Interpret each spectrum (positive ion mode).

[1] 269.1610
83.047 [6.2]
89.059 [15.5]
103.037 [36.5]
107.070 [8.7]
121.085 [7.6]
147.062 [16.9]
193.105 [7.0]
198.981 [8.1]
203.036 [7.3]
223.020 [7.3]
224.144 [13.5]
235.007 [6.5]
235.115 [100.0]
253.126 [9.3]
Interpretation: Fragments with one fitting formula: 121.085 C5H13O3+, 107.070 C4H11O3+, 89.059 C4H9O2+. Commonly read as 89.059 (polyethylene glycol unit), though other structures fit. No confident formula. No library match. It comes off at 125 s.

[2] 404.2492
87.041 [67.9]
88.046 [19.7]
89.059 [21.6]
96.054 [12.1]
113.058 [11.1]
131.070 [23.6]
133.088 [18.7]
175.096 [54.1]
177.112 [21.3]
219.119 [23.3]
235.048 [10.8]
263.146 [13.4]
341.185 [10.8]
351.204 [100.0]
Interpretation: Fragments with one fitting formula: 131.070 C6H11O3+, 89.059 C4H9O2+. Commonly read as 89.059 (polyethylene glycol unit), though other structures fit. No confident formula. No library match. It comes off at 151 s.

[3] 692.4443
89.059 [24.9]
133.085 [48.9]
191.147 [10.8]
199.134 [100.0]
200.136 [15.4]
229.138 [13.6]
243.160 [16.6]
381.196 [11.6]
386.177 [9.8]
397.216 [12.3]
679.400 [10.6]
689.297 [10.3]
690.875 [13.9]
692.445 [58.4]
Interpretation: Fragments with one fitting formula: 89.059 C4H9O2+. Commonly read as 89.059 (polyethylene glycol unit), though other structures fit. No confident formula. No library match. It comes off at 257 s.

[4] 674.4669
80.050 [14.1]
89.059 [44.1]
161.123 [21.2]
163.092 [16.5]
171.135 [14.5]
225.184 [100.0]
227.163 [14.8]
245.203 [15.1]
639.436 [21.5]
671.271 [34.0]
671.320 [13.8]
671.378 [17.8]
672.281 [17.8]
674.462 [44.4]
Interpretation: Fragments with one fitting formula: 89.059 C4H9O2+, 80.050 C5H6N+. Commonly read as 89.059 (polyethylene glycol unit), though other structures fit. No confident formula. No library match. It comes off at 288 s.

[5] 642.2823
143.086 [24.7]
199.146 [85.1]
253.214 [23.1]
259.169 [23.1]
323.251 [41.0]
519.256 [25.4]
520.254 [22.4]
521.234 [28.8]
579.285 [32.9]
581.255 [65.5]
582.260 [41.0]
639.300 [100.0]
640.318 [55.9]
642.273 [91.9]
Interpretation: Mass differences fit C2H4O2 to 582.260. Fragments with one fitting formula: 143.086 C11H11+. No confident formula. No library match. It comes off at 321 s.

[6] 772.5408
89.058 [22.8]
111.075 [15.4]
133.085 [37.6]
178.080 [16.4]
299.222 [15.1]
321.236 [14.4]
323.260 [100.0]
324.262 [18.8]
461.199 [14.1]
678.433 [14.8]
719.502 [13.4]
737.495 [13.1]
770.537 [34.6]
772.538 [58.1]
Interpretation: No confident formula. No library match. It comes off at 325 s.

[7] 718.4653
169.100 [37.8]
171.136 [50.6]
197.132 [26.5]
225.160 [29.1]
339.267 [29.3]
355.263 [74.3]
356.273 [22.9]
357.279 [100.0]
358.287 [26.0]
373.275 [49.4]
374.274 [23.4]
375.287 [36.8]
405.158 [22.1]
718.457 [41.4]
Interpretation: Fragments with one fitting formula: 169.100 C13H13+. No confident formula. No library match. It comes off at 328 s.

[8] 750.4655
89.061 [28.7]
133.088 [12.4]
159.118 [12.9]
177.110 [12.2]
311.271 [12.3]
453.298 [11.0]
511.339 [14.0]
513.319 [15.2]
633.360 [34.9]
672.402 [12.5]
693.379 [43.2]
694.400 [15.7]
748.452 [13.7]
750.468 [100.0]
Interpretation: Mass differences fit C4H8 to 694.400. No confident formula. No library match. It comes off at 404 s.

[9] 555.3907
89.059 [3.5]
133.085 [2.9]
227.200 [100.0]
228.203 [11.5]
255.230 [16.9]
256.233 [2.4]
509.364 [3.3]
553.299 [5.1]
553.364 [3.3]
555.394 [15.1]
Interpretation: Tentative formulas, best first: C31H55O8+ (score 0.17, explains 51%). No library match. It comes off at 406 s.

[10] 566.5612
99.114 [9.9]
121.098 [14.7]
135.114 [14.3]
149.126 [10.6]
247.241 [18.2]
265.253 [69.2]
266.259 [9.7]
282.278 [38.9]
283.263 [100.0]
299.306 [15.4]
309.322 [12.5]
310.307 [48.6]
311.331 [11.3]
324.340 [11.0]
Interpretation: No confident formula. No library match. It comes off at 535 s.

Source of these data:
Organism or sample type: Homo sapiens
MS platform: maXis impact HD
Material: stool (fecal swab)
Method: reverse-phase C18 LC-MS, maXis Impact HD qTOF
Extract: 90% ethanol-water
Study: American Gut Phase 1 - Metabolomics
MassIVE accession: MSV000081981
